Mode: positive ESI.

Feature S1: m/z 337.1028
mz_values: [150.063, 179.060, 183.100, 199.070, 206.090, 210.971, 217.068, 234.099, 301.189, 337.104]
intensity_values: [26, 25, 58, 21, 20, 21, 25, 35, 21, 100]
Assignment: The ion is C18H18NaO5+. Another ion of the same compound would help confirm this. Retention 1.5 min.

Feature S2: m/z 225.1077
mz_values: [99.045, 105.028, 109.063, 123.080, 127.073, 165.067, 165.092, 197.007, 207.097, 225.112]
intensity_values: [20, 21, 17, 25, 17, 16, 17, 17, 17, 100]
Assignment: Mass differences fit H2O to 207.097. Retention 1.1 min.

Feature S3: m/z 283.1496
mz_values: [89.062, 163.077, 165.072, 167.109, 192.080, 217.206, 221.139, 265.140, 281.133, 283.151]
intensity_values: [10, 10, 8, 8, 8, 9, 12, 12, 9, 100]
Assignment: Mass differences fit H2O to 265.140. Ranked ion formulas (unconfirmed): C10H23N2O7+ 0.14. Retention 2.1 min.

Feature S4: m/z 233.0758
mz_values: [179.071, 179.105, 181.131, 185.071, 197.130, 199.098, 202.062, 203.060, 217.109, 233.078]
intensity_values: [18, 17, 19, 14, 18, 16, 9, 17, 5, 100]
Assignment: Tentative composition C11H14NaO4+. A better scan would help confirm this. Retention 1.5 min.

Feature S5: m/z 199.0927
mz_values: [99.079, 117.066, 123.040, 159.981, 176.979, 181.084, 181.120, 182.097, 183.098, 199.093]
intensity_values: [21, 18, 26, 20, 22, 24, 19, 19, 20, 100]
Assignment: Tentative composition C8H16NaO4+. Another ion of the same compound would help confirm this. Retention 0.9 min.

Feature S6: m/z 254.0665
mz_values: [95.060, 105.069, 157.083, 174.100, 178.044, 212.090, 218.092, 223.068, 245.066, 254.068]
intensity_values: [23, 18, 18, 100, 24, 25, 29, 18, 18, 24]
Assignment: Mass differences fit HCl to 218.092, HPO3 to 174.100. Retention 2.1 min.

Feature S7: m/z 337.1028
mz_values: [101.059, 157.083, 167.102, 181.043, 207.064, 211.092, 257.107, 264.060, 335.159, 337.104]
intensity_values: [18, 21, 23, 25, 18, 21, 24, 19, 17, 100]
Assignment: Tentative composition C18H18NaO5+. Another ion of the same compound would help confirm this. Retention 0.9 min.

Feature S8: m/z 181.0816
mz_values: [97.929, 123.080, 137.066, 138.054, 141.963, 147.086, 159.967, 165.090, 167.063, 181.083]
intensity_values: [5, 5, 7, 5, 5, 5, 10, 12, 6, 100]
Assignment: Tentative composition C8H14NaO3+. Another ion of the same compound would help confirm this. Retention 1.7 min.

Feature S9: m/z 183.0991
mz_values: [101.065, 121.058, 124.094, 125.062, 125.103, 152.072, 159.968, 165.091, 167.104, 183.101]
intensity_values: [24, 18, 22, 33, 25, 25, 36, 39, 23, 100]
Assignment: Tentative composition C10H15O3+. A better scan would help confirm this. Some main peaks are unassigned, so the spectrum may be mixed. Retention 1.2 min.

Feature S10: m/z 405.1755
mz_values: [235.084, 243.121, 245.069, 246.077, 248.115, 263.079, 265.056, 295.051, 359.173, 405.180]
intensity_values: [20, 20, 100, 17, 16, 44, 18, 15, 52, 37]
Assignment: Mass differences fit CH2O2 to 359.173, C6H10O5 to 243.121. Ranked ion formulas (unconfirmed): C19H25N4O6+ 0.22. Retention 1.4 min.

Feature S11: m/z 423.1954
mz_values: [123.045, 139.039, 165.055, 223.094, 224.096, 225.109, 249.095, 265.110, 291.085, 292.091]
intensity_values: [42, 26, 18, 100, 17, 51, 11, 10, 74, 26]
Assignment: Tentative composition C20H32NaO8+. A better scan would help confirm this. Confidence 0.83. Retention 2.0 min.
Assigned peaks: 123.045: C7H7O2+ | 139.039: C7H7O3+ | 165.055: C9H9O3+ | 223.094: C10H16NaO4+ | 225.109: C10H18NaO4+ | 265.110: C14H17O5+ | 291.085: C13H16NaO6+

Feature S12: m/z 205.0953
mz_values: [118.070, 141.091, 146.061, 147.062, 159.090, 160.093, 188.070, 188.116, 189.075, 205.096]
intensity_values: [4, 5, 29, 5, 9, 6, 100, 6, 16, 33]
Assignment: [M+H]+ of C11H12N2O2; best candidate, uncertain: Tryptophan, NC(Cc1c[nH]c2ccccc12)C(=O)O. Likely class: Indoles and derivatives. A better scan would help confirm this. Confidence 0.60. Retention 1.1 min.
Assigned peaks: 146.061: C9H8NO+ (loss of C2H5NO) | 188.070: C11H10NO2+ (loss of NH3) | 205.096: precursor
Chance of each structure for C11H12N2O2 [M+H]+: Tryptophan, NC(Cc1c[nH]c2ccccc12)C(=O)O: 0.60 | 2-(1H-indol-3-ylmethylamino)acetic acid, O=C(O)CNCc1c[nH]c2ccccc12: 0.16 | other: 0.24

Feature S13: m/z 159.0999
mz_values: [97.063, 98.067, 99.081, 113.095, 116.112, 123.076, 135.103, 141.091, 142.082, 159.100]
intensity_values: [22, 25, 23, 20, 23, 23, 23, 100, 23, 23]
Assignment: Tentative composition C8H15O3+. Retention 1.6 min.

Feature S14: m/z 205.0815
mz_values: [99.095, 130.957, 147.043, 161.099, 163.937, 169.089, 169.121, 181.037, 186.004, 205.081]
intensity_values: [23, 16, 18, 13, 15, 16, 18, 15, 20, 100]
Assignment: The ion is C10H14NaO3+. Another ion of the same compound would help confirm this. Some main peaks are unassigned, so the spectrum may be mixed. Retention 1.8 min.

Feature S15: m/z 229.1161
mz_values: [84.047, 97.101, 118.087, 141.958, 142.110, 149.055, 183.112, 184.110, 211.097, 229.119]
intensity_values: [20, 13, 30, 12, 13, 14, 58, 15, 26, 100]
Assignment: Likely formula C10H16N2O4 ([M+H]+, ion C10H17N2O4+). A better scan would help confirm this. Confidence 0.76. Retention 1.5 min.
Assigned peaks: 97.101: C7H13+ | 118.087: C5H12NO2+ | 149.055: C4H9N2O4+ (loss of C6H8) | 183.112: C9H15N2O2+ (loss of CH2O2) | 229.119: precursor
Chance of each structure for C10H16N2O4 [M+H]+: Pyroglutamylvaline, CC(C)C(NC(=O)C1CCC(=O)N1)C(=O)O: 0.25 | other: 0.75

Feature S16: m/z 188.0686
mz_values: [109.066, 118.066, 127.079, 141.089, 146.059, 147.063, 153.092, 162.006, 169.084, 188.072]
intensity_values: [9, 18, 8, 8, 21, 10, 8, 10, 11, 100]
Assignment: Tentative composition C11H10NO2+. Retention 1.2 min.

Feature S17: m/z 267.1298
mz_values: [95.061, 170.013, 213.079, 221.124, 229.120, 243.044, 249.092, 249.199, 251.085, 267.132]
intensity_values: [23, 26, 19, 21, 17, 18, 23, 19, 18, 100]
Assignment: Mass differences fit CH2O2 to 221.124. Fragments with one fitting formula: 95.061 C5H7N2+. Retention 1.4 min.

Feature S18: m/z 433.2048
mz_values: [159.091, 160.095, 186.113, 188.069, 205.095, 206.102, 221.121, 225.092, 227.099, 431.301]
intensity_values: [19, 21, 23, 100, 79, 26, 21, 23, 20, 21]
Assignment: Tentative composition C21H29N4O6+. A better scan would help confirm this. Confidence 0.72. Retention 1.3 min.
Assigned peaks: 159.091: C10H11N2+ | 186.113: C9H16NO3+ | 206.102: C8H16NO5+ | 225.092: C15H13O2+ | 227.099: C5H15N4O6+

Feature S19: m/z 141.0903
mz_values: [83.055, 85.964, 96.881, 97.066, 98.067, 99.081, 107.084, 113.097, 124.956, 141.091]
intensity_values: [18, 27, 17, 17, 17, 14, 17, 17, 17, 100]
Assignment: The ion is C8H13O2+. A better scan would help confirm this. Retention 1.0 min.

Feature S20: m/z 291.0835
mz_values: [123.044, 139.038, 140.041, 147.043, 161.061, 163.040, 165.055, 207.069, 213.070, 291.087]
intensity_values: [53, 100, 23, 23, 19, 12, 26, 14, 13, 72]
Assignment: Tentative composition C15H15O6+. Confidence 0.86. Retention 2.0 min.
Assigned peaks: 123.044: C7H7O2+ | 139.038: C7H7O3+ | 147.043: C9H7O2+ | 161.061: C10H9O2+ | 163.040: C9H7O3+ | 165.055: C9H9O3+ | 291.087: precursor
Chance of each structure for C15H14O6 [M+H]+: epicatechin, Oc1cc(O)c2c(c1)OC(c1ccc(O)c(O)c1)C(O)C2: 0.26 | 3`,4,4`,5,7-Pentahydroxyflavan, Oc1cc(O)c2c(c1)OC(c1ccc(O)c(O)c1)CC2O: 0.05 | 2-(2,3-dihydroxyphenyl)-3,4-dihydro-2H-chromene-3,5,7-triol, Oc1cc(O)c2c(c1)OC(c1cccc(O)c1O)C(O)C2: 0.05 | other: 0.64

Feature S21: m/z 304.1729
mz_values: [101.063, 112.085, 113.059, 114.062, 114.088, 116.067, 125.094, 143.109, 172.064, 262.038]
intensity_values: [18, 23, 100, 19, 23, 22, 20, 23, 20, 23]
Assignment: Tentative composition C14H26NO6+. A better scan would help confirm this. Some main peaks are unassigned, so the spectrum may be mixed. Retention 1.5 min.

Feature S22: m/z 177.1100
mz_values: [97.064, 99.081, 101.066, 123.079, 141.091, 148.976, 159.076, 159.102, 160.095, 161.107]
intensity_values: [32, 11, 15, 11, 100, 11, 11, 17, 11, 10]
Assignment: Likely formula C8H16O4 ([M+H]+, ion C8H17O4+). A better scan would help confirm this. Confidence 0.88. Retention 1.1 min.
Assigned peaks: 97.064: C6H9O+ (loss of C2H8O3) | 99.081: C6H11O+ (loss of C2H6O3) | 123.079: C8H11O+ (loss of 3 H2O) | 141.091: C8H13O2+ (loss of 2 H2O) | 159.102: C8H15O3+ (loss of H2O)

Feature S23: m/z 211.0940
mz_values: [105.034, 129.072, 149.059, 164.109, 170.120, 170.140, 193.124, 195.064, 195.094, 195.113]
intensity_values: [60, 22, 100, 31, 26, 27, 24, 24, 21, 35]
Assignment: Tentative composition C11H15O4+. A better scan would help confirm this. Some main peaks are unassigned, so the spectrum may be mixed. Retention 1.8 min.

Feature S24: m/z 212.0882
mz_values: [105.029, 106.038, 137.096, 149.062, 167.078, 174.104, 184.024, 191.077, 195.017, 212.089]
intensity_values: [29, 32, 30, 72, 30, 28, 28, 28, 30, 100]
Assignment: The ion is C8H15NNaO4+. Another ion of the same compound would help confirm this. Some main peaks are unassigned, so the spectrum may be mixed. Retention 2.0 min.

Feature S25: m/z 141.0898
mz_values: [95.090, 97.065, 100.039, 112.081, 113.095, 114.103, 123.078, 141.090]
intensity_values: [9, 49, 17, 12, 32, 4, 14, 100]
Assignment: Likely formula C8H12O2 ([M+H]+, ion C8H13O2+). A better scan would help confirm this. Confidence 0.80. Retention 1.6 min.
Assigned peaks: 97.065: C6H9O+ (loss of C2H4O) | 113.095: C7H13O+ (loss of CO) | 141.090: precursor
Chance of each structure for C8H12O2 [M+H]+: Dimedone, CC1(C)CC(=O)CC(=O)C1: 0.09 | 5-hydroxy-2,3-dimethylcyclohex-2-en-1-one, CC1=C(C)C(=O)CC(O)C1: 0.04 | 2,3-dimethylcyclohexane-1,4-dione, CC1C(=O)CCC(=O)C1C: 0.03 | other: 0.84

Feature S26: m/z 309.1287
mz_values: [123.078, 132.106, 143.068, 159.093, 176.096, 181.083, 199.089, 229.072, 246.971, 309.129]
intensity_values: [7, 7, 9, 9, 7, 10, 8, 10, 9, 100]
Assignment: Tentative composition C14H22NaO6+. Another ion of the same compound would help confirm this. Retention 1.0 min.

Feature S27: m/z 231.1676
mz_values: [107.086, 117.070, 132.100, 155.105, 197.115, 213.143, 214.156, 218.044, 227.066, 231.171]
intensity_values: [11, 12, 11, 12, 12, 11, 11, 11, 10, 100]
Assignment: Tentative composition C11H23N2O3+. A better scan would help confirm this. Retention 1.7 min.

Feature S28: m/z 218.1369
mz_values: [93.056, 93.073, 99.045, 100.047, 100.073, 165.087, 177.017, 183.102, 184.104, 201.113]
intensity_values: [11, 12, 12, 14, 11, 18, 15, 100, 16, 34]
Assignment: Tentative composition C10H20NO4+. Confidence 0.84. Retention 2.0 min.
Assigned peaks: 93.056: C3H9O3+ | 99.045: C5H7O2+ | 183.102: C10H15O3+ (loss of H2O + NH3) | 201.113: C10H17O4+ (loss of NH3)

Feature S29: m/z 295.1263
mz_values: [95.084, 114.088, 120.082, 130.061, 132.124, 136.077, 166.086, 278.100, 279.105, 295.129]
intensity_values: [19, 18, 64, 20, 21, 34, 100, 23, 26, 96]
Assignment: Likely formula C14H18N2O5 ([M+H]+, ion C14H19N2O5+). Confidence 0.76. Retention 1.9 min.
Assigned peaks: 95.084: C7H11+ | 120.082: C8H10N+ | 136.077: C8H10NO+ | 166.086: C9H12NO2+ | 278.100: C14H16NO5+ (loss of NH3) | 295.129: precursor
Chance of each structure for C14H18N2O5 [M+H]+: Glutamylphenylalanine, NC(CCC(=O)NC(Cc1ccccc1)C(=O)O)C(=O)O: 0.35 | CC(=O)NC(CO)C(=O)NC(Cc1ccccc1)C(=O)O: 0.04 | Gaburedin A, O=C(O)CCCNC(=O)NC(Cc1ccccc1)C(=O)O: 0.03 | other: 0.58

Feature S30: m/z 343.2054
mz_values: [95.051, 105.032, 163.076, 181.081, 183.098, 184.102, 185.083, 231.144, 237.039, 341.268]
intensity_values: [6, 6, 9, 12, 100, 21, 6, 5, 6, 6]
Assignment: Tentative composition C16H32NaO6+. A better scan would help confirm this. Confidence 0.90. Retention 1.5 min.
Assigned peaks: 95.051: C6H7O+ | 163.076: C10H11O2+ | 183.098: C8H16NaO3+

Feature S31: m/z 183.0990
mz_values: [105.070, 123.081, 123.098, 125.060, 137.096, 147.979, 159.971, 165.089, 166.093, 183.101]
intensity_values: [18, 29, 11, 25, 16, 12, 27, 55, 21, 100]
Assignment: Tentative composition C10H15O3+. May be an in-source fragment. Retention 1.9 min.

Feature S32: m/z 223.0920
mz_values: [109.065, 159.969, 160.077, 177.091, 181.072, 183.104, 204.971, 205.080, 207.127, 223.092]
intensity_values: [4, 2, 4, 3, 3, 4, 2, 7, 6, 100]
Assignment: Tentative composition C10H16NaO4+. Another ion of the same compound would help confirm this. Retention 1.9 min.

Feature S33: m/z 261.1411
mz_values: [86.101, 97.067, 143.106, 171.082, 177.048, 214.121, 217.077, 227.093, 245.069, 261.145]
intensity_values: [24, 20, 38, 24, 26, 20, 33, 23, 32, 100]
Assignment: Tentative composition C11H21N2O5+. A better scan would help confirm this. Some main peaks are unassigned, so the spectrum may be mixed. Retention 1.3 min.

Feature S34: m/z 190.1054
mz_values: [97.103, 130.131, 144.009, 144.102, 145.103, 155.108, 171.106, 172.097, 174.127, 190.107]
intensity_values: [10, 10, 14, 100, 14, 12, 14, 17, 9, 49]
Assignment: Tentative composition C8H16NO4+. Likely class: Carboxylic acids and derivatives. Confidence 0.57. Retention 2.0 min.
Assigned peaks: 97.103: C7H13+ (loss of CH3NO4) | 144.102: C7H14NO2+ (loss of CH2O2) | 172.097: C8H14NO3+ (loss of H2O) | 190.107: precursor

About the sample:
Source: Homo sapiens
MS platform: maXis
Preparation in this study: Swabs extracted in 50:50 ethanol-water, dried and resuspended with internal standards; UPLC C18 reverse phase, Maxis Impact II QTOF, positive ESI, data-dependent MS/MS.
Material: skin swab, lower back
Time: Week 3
Clinical group: healthy
Method: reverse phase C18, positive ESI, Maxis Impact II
Project: Lululemon clothes study
